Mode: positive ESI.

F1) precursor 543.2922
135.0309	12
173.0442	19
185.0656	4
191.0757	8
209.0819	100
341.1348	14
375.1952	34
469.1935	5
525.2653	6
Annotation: Ion formula probably C31H43O8+. A better scan would help confirm this. RT = 11.0 min

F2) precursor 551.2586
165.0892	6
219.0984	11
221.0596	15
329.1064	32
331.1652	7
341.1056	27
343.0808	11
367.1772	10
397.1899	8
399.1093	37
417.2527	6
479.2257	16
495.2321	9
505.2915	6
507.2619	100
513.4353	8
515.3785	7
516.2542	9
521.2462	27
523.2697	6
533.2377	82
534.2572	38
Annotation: Ion formula probably C30H40NaO8+. RT = 11.3 min

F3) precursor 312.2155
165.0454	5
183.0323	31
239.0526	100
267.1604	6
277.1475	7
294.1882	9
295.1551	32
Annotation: The ion is C17H30NO4+. A better scan would help confirm this. Much of the strong signal is not assigned to this ion. RT = 11.3 min

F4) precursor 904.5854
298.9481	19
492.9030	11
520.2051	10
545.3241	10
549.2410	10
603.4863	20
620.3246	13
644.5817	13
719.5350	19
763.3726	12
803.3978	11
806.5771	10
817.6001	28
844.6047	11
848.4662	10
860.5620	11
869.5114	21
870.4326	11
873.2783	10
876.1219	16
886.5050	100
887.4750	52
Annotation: Ion formula probably C47H87NO13P+. RT = 11.3 min

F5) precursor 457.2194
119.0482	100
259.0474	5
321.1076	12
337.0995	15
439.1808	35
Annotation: Ion formula probably C26H33O7+. This ion alone may not settle the call. RT = 11.4 min.
Assigned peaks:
- 119.0482 = C8H7O+

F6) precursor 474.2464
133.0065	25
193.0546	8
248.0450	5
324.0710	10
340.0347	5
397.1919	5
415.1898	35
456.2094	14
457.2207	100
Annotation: Ion formula probably C26H36NO7+. A better scan would help confirm this. RT = 11.5 min.
Assigned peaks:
- 457.2207 = C26H33O7+ loss of NH3

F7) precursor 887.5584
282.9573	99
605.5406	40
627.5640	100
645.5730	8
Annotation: Ion formula probably C47H84O13P+. A better scan would help confirm this. RT = 11.5 min

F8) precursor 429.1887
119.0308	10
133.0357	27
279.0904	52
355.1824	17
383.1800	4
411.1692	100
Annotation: Ion formula probably C24H29O7+. A better scan would help confirm this. Much of the strong signal is not assigned to this ion. RT = 11.6 min

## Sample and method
Source: Homo sapiens
MS platform: LTQ Orbitrap Velos
Preparation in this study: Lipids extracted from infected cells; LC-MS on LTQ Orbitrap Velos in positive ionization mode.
Material: cells
Dose: MOI 5
Strain: 2B4
Treatment: icSARS-CoV delta ORF6 mutant infection
Time: 72 h post-infection
Method: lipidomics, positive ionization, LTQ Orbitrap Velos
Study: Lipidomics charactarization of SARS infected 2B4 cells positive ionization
